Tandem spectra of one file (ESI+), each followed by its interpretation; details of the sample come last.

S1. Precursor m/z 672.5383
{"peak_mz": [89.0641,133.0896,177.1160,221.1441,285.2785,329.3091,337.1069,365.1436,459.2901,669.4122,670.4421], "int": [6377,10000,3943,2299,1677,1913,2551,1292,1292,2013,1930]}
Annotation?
Tentative composition C38H74NO8+. A better scan would help confirm this. RT = 482 s

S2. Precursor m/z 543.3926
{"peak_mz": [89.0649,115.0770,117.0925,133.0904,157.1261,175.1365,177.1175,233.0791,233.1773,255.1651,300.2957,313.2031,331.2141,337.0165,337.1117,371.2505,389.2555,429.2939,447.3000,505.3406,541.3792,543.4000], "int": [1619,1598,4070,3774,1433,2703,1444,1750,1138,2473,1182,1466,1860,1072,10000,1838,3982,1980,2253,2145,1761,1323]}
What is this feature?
By mass alone: 115.0770 C6H11O2+. RT = 476 s

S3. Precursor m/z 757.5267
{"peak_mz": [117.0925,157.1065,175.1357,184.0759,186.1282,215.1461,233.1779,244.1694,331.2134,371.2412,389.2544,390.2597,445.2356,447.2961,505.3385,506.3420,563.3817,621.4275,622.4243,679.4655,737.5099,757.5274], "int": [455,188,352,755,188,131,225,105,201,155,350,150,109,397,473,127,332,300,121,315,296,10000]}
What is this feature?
Tentative composition C42H75N2NaO6P+. This ion alone may not settle the call. RT = 564 s

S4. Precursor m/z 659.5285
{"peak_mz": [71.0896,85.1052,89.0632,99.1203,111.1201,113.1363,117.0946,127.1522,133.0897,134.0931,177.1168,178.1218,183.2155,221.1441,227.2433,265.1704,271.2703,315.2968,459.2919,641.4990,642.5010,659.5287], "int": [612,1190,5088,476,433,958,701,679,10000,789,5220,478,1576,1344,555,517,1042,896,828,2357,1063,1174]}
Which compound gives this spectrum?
Tentative composition C39H72NaO6+. The call may need more than this one scan. Much of the strong signal is not assigned to this ion. RT = 446 s

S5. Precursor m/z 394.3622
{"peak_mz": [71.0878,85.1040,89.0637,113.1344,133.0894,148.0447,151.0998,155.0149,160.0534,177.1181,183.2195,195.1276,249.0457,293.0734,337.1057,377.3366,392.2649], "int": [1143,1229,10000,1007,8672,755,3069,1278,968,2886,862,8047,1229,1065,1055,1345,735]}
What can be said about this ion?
Mass differences fit NH3 to 377.3366. By mass alone: 113.1344 C8H17+. RT = 452 s

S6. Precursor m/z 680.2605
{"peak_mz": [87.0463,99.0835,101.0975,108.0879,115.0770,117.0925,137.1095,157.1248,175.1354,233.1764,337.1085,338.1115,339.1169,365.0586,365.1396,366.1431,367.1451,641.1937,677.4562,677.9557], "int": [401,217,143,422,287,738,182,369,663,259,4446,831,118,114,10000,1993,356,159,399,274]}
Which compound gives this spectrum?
Formula candidates: C32H42NO15+, score 0.22. RT = 544 s

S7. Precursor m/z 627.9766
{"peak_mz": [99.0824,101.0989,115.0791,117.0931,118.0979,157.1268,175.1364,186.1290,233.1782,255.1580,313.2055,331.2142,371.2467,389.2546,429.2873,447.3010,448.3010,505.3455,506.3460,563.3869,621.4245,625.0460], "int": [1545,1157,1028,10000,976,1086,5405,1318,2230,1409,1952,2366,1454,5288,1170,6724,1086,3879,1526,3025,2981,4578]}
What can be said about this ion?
By mass alone: 117.0931 C6H13O2+, 99.0824 C6H11O+. RT = 517 s

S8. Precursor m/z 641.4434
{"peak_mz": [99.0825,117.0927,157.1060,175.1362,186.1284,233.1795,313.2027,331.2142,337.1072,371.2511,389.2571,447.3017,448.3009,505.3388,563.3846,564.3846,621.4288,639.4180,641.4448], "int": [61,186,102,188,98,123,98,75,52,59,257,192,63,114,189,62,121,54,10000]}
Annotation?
By mass alone: 117.0927 C6H13O2+, 99.0825 C6H11O+. RT = 518 s

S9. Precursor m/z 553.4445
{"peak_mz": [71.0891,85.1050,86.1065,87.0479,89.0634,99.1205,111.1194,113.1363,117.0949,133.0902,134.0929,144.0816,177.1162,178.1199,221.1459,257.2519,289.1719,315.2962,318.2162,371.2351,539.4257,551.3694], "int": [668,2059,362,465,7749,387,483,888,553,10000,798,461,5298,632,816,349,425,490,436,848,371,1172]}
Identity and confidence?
Tentative composition C28H61N2O8+. This ion alone may not settle the call. RT = 440 s

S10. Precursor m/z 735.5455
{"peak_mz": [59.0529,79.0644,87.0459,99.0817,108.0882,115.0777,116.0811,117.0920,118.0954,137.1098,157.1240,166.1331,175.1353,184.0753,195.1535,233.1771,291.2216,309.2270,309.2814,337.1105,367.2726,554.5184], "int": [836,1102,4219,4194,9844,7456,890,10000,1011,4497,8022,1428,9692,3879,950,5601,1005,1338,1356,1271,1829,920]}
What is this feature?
Tentative composition C42H76N2O6P+. A better scan would help confirm this. RT = 567 s

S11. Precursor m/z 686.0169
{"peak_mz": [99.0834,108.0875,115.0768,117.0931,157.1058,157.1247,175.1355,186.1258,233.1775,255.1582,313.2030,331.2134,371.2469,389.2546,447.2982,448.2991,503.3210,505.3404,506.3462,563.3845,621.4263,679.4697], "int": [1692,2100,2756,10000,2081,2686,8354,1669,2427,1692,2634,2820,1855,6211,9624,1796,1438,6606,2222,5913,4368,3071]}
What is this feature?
By mass alone: 157.1247 C9H17O2+, 117.0931 C6H13O2+. RT = 543 s

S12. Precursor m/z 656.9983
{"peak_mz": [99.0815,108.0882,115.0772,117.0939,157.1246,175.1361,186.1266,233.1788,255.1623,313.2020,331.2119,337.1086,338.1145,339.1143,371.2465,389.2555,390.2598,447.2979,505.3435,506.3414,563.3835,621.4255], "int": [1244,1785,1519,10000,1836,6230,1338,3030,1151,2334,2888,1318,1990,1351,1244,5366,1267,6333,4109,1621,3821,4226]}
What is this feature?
By mass alone: 157.1246 C9H17O2+, 115.0772 C6H11O2+. RT = 530 s

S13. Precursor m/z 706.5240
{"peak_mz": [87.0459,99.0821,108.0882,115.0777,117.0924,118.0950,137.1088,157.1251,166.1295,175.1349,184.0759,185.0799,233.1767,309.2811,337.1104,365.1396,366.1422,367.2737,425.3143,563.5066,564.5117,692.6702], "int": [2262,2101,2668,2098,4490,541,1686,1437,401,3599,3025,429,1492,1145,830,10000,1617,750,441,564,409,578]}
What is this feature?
By mass alone: 137.1088 C8H13N2+, 99.0821 C6H11O+, 87.0459 C4H7O2+. RT = 556 s

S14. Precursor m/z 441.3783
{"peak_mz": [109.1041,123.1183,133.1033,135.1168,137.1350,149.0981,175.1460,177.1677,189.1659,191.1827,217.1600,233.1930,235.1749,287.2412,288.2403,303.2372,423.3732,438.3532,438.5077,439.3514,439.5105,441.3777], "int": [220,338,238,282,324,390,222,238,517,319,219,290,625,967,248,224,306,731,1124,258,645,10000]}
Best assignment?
Tentative composition C30H49O2+. A better scan would help confirm this. RT = 536 s

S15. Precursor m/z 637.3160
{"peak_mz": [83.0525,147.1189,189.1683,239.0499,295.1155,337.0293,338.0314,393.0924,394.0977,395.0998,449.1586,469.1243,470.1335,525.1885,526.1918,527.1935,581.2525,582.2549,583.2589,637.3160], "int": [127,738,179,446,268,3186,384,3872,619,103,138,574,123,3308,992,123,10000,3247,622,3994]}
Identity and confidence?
Mass differences fit C4H8 to 581.2525. By mass alone: 147.1189 C11H15+. RT = 498 s

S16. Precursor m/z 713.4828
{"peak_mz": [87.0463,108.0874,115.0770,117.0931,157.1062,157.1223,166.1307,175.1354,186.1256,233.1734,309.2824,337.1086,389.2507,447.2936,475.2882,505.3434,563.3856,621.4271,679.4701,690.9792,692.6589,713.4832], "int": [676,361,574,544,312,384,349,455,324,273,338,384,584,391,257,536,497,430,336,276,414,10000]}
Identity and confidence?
By mass alone: 117.0931 C6H13O2+, 115.0770 C6H11O2+. RT = 562 s

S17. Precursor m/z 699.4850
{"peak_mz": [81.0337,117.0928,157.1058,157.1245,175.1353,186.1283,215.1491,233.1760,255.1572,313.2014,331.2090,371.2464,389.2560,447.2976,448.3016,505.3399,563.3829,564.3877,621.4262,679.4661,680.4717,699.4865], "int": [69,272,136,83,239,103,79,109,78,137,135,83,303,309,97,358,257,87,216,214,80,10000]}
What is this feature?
By mass alone: 157.1245 C9H17O2+, 117.0928 C6H13O2+. RT = 542 s

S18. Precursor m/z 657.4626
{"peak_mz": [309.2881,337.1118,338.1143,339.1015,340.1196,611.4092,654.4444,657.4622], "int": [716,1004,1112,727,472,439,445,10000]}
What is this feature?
Tentative composition C34H66NaO10+. This ion alone may not settle the call. RT = 512 s

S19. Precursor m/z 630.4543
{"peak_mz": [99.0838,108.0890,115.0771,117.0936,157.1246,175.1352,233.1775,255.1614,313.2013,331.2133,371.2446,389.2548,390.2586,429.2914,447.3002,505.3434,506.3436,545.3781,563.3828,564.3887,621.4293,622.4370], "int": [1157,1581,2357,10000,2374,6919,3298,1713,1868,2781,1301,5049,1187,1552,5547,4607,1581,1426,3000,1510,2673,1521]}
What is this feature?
By mass alone: 157.1246 C9H17O2+, 115.0771 C6H11O2+. RT = 517 s

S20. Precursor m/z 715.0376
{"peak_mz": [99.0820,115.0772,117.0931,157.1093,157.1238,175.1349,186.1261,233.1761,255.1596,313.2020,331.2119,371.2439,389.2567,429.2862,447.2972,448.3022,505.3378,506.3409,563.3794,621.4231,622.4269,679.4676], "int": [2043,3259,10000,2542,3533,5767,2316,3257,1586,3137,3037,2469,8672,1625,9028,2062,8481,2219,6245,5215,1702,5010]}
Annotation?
By mass alone: 117.0931 C6H13O2+, 115.0772 C6H11O2+, 99.0820 C6H11O+. RT = 555 s

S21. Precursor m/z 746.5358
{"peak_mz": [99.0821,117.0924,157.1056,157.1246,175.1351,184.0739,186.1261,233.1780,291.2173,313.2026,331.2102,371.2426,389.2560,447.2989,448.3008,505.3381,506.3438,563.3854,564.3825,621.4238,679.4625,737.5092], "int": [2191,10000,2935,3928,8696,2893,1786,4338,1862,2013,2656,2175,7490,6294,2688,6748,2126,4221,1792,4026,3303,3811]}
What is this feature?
By mass alone: 157.1246 C9H17O2+, 99.0821 C6H11O+. RT = 564 s

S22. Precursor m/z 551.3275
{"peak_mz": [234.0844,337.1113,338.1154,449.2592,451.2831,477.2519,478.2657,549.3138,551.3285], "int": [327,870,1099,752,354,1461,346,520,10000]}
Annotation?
Tentative composition C33H44FN2O4+. A better scan would help confirm this. RT = 507 s

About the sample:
Source: Homo sapiens
MS platform: maXis
Preparation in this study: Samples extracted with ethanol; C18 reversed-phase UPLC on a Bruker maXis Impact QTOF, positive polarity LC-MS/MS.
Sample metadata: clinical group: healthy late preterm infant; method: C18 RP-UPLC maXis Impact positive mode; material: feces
